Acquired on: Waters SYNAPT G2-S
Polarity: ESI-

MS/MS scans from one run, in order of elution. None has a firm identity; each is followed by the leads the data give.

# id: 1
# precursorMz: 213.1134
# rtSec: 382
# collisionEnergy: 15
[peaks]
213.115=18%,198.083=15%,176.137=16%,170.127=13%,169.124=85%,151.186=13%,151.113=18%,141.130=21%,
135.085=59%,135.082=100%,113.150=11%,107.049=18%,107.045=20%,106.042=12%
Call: Losses from the precursor: CO2 to 169.124. Ion formula probably C11H17O4-. Estimated probability 0.69.
Possible structures for C11H18O4 [M-H]- (probability): 0.04 Piliformic-acid, CCCCCC=C(C(=O)O)C(C)C(=O)O; 0.04 2,2'-(3-methylcyclohexane-1,1-diyl)diacetic acid, CC1CCCC(CC(=O)O)(CC(=O)O)C1; 0.04 hexylitaconic acid, C=C(C(=O)O)C(CCCCCC)C(=O)O; 0.88 other

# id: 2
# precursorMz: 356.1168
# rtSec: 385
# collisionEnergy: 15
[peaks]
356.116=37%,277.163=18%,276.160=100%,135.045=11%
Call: Losses from the precursor: SO3 to 276.160. Assigned ions: 276.160 C16H22NO3-, 135.045 C8H7O2-. Likely formula C16H23NO6S ([M-H]-, ion C16H22NO6S-). Estimated probability 0.82.
Possible structures for C16H23NO6S [M-H]- (probability): 0.46 Desmethyltetrahydropiperine sulfate, O=C(CCCCc1ccc(O)c(OS(=O)(=O)O)c1)N1CCCCC1; 0.54 other

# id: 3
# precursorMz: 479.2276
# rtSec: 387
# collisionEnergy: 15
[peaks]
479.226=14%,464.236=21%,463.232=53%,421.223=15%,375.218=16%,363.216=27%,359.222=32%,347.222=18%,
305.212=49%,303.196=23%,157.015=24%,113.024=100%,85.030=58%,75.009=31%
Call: Losses from the precursor: C6H8O6 to 303.196. Likely formula C25H36O9 ([M-H]-, ion C25H35O9-). Estimated probability 0.72.
